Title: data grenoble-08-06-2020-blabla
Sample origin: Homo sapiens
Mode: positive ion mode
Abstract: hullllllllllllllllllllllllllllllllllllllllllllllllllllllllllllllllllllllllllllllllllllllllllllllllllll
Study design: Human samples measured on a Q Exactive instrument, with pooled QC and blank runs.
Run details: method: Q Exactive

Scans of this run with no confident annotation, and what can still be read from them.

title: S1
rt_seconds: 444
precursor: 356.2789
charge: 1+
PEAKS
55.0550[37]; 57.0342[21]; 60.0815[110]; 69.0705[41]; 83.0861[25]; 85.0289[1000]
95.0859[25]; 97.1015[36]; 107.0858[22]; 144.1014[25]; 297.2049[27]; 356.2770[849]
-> Candidate ion formulas, none certain: C20H38NO4+ 0.67. Assuming C20H38NO4+: peaks explained: 85.0289 C4H5O2+, 69.0705 C5H9+, 60.0815 C3H10N+.

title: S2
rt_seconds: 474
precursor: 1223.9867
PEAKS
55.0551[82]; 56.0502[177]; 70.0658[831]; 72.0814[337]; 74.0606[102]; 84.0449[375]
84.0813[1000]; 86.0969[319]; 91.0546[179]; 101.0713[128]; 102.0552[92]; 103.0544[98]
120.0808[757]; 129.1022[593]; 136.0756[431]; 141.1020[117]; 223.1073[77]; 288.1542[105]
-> By mass alone: 136.0756 C8H10NO+, 129.1022 C6H13N2O+, 120.0808 C8H10N+, 103.0544 C8H7+, 102.0552 C4H8NO2+, 101.0713 C4H9N2O+, 91.0546 C7H7+, 86.0969 C5H12N+, 84.0813 C5H10N+, 84.0449 C4H6NO+, 74.0606 C3H8NO+, 72.0814 C4H10N+, 70.0658 C4H8N+.

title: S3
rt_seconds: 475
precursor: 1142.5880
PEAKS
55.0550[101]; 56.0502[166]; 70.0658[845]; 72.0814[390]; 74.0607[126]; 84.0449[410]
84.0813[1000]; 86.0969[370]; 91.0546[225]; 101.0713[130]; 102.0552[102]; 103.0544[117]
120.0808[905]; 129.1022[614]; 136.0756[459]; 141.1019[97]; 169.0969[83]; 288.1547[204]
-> By mass alone: 136.0756 C8H10NO+, 129.1022 C6H13N2O+, 120.0808 C8H10N+, 103.0544 C8H7+, 102.0552 C4H8NO2+, 101.0713 C4H9N2O+, 91.0546 C7H7+, 86.0969 C5H12N+, 84.0813 C5H10N+, 84.0449 C4H6NO+, 74.0607 C3H8NO+, 72.0814 C4H10N+, 70.0658 C4H8N+.
